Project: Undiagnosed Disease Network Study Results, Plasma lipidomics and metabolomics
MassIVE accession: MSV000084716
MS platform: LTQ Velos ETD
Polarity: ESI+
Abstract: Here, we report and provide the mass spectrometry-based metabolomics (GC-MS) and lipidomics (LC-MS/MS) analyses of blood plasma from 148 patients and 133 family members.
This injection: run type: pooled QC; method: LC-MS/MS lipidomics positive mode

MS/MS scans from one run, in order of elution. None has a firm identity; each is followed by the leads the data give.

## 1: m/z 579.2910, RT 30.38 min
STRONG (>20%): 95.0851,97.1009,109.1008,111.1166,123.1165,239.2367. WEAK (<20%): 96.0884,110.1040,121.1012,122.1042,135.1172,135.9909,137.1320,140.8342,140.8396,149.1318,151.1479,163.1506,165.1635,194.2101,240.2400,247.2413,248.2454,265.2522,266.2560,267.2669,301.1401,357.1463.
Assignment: Tentative composition C32H44NaO8+. A better scan would help confirm this.
Candidates for C32H44O8 [M+Na]+, with the chance of each: Cucurbitacin E, CC(=O)OC(C)(C)C=CC(=O)C(C)(O)C1C(O)CC2(C)C3CC=C4C(C=C(O)C(=O)C4(C)C)C3(C)C(=O)CC12C, p=19%; COC(=O)CC1C2(C)C3=C(C)C(c4ccoc4)CC3OC2C2OCC3(C)C(O)CC(OC(=O)CC(C)C)C1(C)C23, p=3%; other, p=78%

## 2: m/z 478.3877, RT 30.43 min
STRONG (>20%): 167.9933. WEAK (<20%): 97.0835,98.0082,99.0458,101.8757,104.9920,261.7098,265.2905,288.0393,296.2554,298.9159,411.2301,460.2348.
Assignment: Tentative composition C29H52NO4+. A better scan would help confirm this.

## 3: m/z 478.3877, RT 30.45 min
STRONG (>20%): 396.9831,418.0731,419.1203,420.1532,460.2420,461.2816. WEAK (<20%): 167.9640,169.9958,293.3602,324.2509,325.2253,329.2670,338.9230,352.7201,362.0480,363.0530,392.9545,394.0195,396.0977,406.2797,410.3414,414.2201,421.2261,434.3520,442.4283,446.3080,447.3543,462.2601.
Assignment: Tentative composition C29H52NO4+. Some main peaks are unassigned, so the spectrum may be mixed.
